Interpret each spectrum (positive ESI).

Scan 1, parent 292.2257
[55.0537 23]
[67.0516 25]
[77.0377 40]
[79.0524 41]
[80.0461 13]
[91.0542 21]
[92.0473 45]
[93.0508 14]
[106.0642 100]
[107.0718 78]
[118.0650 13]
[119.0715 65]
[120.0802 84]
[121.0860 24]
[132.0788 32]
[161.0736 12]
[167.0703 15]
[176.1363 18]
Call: Ranked ion formulas (unconfirmed): C18H30NO2+ (score 0.78, explains 61%). If right, neutral C18H29NO2, [M+H]+. Under C18H30NO2+: assigned ions: 132.0788 C9H10N+, 120.0802 C8H10N+, 118.0650 C8H8N+, 106.0642 C7H8N+, 91.0542 C7H7+, 79.0524 C6H7+, 77.0377 C6H5+, 55.0537 C4H7+. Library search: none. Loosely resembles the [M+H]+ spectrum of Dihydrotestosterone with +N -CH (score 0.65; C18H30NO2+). Retention time: 101 s.

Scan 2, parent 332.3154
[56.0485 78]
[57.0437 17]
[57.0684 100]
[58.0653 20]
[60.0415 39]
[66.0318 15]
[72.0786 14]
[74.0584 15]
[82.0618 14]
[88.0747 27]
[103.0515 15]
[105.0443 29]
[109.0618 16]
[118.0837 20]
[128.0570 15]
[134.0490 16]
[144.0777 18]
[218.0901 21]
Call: The ion is C19H42NO3+. This scan alone may not settle the call. Retention time: 140 s.

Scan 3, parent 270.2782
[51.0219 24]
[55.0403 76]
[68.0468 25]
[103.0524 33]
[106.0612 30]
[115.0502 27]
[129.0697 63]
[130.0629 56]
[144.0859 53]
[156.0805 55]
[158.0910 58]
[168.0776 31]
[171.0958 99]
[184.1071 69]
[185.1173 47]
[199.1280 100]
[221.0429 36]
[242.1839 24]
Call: Tentative composition C17H36NO+. This scan alone may not settle the call. Some main peaks are unassigned, so the spectrum may be mixed. Retention time: 137 s.

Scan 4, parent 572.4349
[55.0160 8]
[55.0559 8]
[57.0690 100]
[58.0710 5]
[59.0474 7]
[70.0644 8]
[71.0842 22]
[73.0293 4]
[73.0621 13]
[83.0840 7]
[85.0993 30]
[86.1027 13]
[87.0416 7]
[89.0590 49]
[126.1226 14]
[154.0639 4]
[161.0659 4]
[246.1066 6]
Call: [M+NH4]+ of C28H58O10; a weak lead is CCCCCCCCCCOCCOCCOCCOCCOCCOCCOCCOCCOCCO or something close to it. Class: Organooxygen compounds. Retention time: 142 s.
Fragment ions: m/z 57.0690 C4H9+; m/z 59.0474 C3H7O+; m/z 71.0842 C5H11+; m/z 73.0293 C3H5O2+; m/z 83.0840 C6H11+; m/z 85.0993 C6H13+; m/z 89.0590 C4H9O2+; m/z 154.0639 C11H8N+
Ranked candidates for C28H58O10 [M+NH4]+: CCCCCCCCCCOCCOCCOCCOCCOCCOCCOCCOCCOCCO, p=0.56; not listed, p=0.44

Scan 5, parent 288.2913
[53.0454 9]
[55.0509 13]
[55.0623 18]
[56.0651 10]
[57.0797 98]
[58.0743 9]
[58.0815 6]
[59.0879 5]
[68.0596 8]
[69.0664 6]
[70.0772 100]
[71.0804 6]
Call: The ion is C17H38NO2+. This scan alone may not settle the call. Some main peaks are unassigned, so the spectrum may be mixed. Retention time: 125 s.

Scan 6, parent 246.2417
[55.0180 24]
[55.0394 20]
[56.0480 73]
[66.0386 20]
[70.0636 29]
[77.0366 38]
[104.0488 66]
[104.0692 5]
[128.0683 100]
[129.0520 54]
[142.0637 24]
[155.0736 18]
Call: Tentative composition C14H32NO2+. Some main peaks are unassigned, so the spectrum may be mixed. Retention time: 103 s.

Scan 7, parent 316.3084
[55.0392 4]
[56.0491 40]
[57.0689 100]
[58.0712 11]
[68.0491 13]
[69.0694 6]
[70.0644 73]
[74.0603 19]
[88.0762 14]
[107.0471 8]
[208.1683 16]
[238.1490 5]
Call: Low-mass fragments fit 88.0762 C4H10NO+, 74.0603 C3H8NO+, 70.0644 C4H8N+, 69.0694 C5H9+, 57.0689 C4H9+, 56.0491 C3H6N+. Possible markers: 70.0644 (proline immonium). Formula: undetermined. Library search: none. Retention time: 136 s.

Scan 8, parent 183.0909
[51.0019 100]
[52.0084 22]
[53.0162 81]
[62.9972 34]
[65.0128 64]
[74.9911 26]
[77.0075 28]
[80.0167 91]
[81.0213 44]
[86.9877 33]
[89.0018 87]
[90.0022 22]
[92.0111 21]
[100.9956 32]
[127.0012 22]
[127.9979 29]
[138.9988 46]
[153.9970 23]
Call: The ion is C12H11N2+. This scan alone may not settle the call. Some main peaks are unassigned, so the spectrum may be mixed. Retention time: 110 s.

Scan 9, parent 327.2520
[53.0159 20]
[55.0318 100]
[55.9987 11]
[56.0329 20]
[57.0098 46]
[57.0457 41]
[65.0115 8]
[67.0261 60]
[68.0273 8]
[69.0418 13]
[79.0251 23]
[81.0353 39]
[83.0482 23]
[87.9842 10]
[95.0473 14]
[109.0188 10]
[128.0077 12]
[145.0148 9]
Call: Tentative composition C19H35O4+. This scan alone may not settle the call. Some main peaks are unassigned, so the spectrum may be mixed. Retention time: 138 s.

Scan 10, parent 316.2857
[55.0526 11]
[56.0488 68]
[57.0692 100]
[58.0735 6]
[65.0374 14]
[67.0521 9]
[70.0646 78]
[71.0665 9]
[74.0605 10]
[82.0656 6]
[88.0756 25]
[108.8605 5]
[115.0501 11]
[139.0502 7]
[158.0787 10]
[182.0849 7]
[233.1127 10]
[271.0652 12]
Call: Tentative composition C18H38NO3+. Retention time: 136 s.
Fragment ions: m/z 55.0526 C4H7+; m/z 56.0488 C3H6N+; m/z 57.0692 C4H9+; m/z 65.0374 C5H5+; m/z 70.0646 C4H8N+; m/z 74.0605 C3H8NO+; m/z 82.0656 C5H8N+; m/z 88.0756 C4H10NO+
Ranked candidates for C18H37NO3 [M+H]+: CCCCCCCCCCCCCCNC(C(=O)O)C(C)O, p=0.13; 2-[2-hydroxyethyl(tetradecyl)amino]acetic acid, CCCCCCCCCCCCCCN(CCO)CC(=O)O, p=0.08; not listed, p=0.79

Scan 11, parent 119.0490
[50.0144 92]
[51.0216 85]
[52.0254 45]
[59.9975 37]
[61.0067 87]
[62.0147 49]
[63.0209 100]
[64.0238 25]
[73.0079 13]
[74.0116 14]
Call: Likely formula C8H6O ([M+H]+, ion C8H7O+). Retention time: 136 s.
Fragment ions: m/z 51.0216 C4H3+ loss of C4H4O

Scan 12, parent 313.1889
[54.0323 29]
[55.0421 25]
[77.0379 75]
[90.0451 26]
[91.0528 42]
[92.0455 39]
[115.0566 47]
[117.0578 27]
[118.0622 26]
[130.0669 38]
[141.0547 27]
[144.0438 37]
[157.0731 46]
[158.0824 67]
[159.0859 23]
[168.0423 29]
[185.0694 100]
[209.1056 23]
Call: Tentative composition C19H25N2O2+. Retention time: 102 s.
Fragment ions: m/z 54.0323 C3H4N+; m/z 77.0379 C6H5+; m/z 91.0528 C7H7+; m/z 144.0438 C9H6NO+; m/z 168.0423 C11H6NO+; m/z 185.0694 C11H9N2O+; m/z 209.1056 C14H13N2+

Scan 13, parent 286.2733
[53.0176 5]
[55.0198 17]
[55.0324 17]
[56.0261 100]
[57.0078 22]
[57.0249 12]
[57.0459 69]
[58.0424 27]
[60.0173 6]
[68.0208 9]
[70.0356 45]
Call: Tentative composition C17H36NO2+. This scan alone may not settle the call. Some main peaks are unassigned, so the spectrum may be mixed. Retention time: 132 s.

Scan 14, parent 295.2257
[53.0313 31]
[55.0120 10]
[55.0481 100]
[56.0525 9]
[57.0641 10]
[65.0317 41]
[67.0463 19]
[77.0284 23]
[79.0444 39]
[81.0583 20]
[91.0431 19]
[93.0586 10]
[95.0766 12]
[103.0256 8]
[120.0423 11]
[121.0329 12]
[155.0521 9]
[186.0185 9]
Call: The ion is C18H31O3+. This scan alone may not settle the call. Some main peaks are unassigned, so the spectrum may be mixed. Retention time: 115 s.

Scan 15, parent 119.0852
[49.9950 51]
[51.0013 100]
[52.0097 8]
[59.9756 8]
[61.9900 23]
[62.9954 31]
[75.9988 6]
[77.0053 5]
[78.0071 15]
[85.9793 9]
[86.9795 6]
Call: The ion is C9H11+. This scan alone may not settle the call. Some main peaks are unassigned, so the spectrum may be mixed. Retention time: 133 s.

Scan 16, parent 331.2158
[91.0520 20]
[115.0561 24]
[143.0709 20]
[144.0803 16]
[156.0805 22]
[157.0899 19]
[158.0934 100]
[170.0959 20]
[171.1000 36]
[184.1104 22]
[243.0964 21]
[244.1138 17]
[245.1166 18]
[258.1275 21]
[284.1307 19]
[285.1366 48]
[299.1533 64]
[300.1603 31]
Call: Tentative composition C23H27N2+. Some main peaks are unassigned, so the spectrum may be mixed. Retention time: 111 s.

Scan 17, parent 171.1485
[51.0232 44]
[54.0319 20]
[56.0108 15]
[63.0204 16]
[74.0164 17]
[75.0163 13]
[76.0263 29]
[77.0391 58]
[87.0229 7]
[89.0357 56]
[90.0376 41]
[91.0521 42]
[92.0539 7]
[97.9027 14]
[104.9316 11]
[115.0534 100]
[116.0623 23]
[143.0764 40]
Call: Tentative composition C9H19N2O+. This scan alone may not settle the call. Some main peaks are unassigned, so the spectrum may be mixed. Retention time: 101 s.

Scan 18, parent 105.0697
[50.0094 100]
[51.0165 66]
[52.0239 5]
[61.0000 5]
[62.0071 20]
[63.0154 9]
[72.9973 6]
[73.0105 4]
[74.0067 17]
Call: The ion is C8H9+. Some main peaks are unassigned, so the spectrum may be mixed. Retention time: 120 s.

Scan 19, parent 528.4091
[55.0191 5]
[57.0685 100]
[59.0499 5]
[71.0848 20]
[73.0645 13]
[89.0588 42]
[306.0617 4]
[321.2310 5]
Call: [M+NH4]+ of C26H54O9; a weak lead is CCCCCCCCCCOCCOCCOCCOCCOCCOCCOCCOCCO or something close to it. Class: Organooxygen compounds. Retention time: 143 s.
Fragment ions: m/z 55.0191 C3H3O+; m/z 57.0685 C4H9+; m/z 59.0499 C3H7O+; m/z 71.0848 C5H11+; m/z 73.0645 C4H9O+; m/z 89.0588 C4H9O2+
Ranked candidates for C26H54O9 [M+NH4]+: CCCCCCCCCCOCCOCCOCCOCCOCCOCCOCCOCCO, p=0.61; not listed, p=0.39

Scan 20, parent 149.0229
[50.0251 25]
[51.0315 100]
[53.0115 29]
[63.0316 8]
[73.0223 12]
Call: Tentative composition C8H5O3+. Some main peaks are unassigned, so the spectrum may be mixed. Retention time: 124 s.

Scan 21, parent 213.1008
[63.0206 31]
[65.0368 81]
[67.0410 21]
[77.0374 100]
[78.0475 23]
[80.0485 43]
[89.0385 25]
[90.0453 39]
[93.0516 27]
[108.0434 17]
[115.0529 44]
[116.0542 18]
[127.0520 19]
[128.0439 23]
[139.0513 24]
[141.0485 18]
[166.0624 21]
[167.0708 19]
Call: Likely formula C13H12N2O ([M+H]+, ion C13H13N2O+). Retention time: 103 s.
Fragment ions: m/z 65.0368 C5H5+; m/z 77.0374 C6H5+; m/z 80.0485 C5H6N+; m/z 89.0385 C7H5+; m/z 108.0434 C6H6NO+; m/z 115.0529 C9H7+ loss of C4H6N2O
Ranked candidates for C13H12N2O [M+H]+: (4-phenyldiazenylphenyl)methanol, OCc1ccc(N=Nc2ccccc2)cc1, p=0.10; 2-methyl-4-phenyldiazenylphenol, Cc1cc(N=Nc2ccccc2)ccc1O, p=0.10; not listed, p=0.80

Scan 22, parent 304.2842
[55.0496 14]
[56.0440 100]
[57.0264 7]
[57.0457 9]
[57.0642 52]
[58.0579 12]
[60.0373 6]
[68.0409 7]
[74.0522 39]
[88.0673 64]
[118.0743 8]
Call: Tentative composition C17H38NO3+. This ion alone may not settle the call. Some main peaks are unassigned, so the spectrum may be mixed. Retention time: 128 s.

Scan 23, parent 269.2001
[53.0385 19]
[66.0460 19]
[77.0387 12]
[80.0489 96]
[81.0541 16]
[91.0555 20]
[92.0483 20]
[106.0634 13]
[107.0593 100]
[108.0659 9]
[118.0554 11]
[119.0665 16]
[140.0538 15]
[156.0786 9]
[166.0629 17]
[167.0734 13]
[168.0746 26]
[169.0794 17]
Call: Likely 6PPD, CC(C)CC(C)Nc1ccc(Nc2ccccc2)cc1 (C18H24N2, [M+H]+). Class: Organonitrogen compounds. Retention time: 113 s.
Fragment ions: m/z 53.0385 C4H5+; m/z 77.0387 C6H5+ phenyl; m/z 80.0489 C5H6N+; m/z 91.0555 C7H7+; m/z 92.0483 C6H6N+; m/z 106.0634 C7H8N+; m/z 107.0593 C6H7N2+
Ranked candidates for C18H24N2 [M+H]+: 6PPD, CC(C)CC(C)Nc1ccc(Nc2ccccc2)cc1, p=0.86; 4-N-hexan-2-yl-1-N-phenylbenzene-1,4-diamine, CCCCC(C)Nc1ccc(Nc2ccccc2)cc1, p=0.04; not listed, p=0.10

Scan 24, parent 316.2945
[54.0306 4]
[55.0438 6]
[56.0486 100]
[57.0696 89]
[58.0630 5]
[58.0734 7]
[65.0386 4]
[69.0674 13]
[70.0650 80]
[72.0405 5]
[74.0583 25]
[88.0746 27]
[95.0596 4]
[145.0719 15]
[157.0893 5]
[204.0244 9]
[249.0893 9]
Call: Low-mass fragments fit 88.0746 C4H10NO+, 74.0583 C3H8NO+, 70.0650 C4H8N+, 57.0696 C4H9+, 56.0486 C3H6N+. Possible markers: 70.0650 (proline immonium). Ranked ion formulas (unconfirmed): C17H38N3O2+ (score 0.25, explains 62%). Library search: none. Retention time: 136 s.

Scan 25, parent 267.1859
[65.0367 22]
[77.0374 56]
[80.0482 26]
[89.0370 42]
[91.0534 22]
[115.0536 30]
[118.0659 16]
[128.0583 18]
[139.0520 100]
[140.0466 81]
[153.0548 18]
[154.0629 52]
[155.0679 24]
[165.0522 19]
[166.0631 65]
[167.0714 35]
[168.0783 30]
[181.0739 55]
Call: Likely calcium adduct ion: CaC14H29NO+. Retention time: 109 s.

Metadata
Species: Antarctic bacteria
Mass spectrometer: Agilent QTOF
Medium: ISP4
Data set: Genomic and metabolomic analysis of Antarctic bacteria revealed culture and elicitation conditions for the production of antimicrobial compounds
